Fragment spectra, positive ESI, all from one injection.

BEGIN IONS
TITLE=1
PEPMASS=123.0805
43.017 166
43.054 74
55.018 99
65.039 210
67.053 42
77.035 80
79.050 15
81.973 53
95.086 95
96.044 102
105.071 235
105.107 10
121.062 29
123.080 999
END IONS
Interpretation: Assigned ions: 95.086 C7H11+, 65.039 C5H5+, 55.018 C3H3O+, 43.017 C2H3O+. Ion C8H11O+, likely [M+H]+ of C8H10O; structure open. Estimated probability 0.78.
Candidates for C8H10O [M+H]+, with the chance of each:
  1-(4-methylcyclopenta-1,3-dien-1-yl)ethanone, CC(=O)C1=CC=C(C)C1 11%
  5-methylcyclohexa-1,3-diene-1-carbaldehyde, CC1C=CC=C(C=O)C1 10%
  2-prop-2-enylidenecyclopentan-1-one, C=CC=C1CCCC1=O 3%
  something else 76%

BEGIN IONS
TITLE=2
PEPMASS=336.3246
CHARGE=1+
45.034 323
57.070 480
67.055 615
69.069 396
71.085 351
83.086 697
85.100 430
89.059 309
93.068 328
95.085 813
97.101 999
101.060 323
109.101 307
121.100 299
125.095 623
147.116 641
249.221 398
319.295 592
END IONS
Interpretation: Tentatively the lipid FA 22:2 amide (C22H41NO, [M+H]+). Estimated probability 0.58.

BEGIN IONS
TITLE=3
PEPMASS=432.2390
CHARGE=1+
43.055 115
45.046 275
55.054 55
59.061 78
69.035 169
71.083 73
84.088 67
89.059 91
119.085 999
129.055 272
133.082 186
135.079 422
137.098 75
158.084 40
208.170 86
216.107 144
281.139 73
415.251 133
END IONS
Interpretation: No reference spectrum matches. No confident formula. Small ions: 129.055 C6H9O3+, 119.085 C9H11+, 89.059 C4H9O2+, 59.061 C2H7N2+, 43.055 C3H7+.

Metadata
Organism: Homo sapiens
Acquired on: 6545 Q-TOF LC/MS
Study: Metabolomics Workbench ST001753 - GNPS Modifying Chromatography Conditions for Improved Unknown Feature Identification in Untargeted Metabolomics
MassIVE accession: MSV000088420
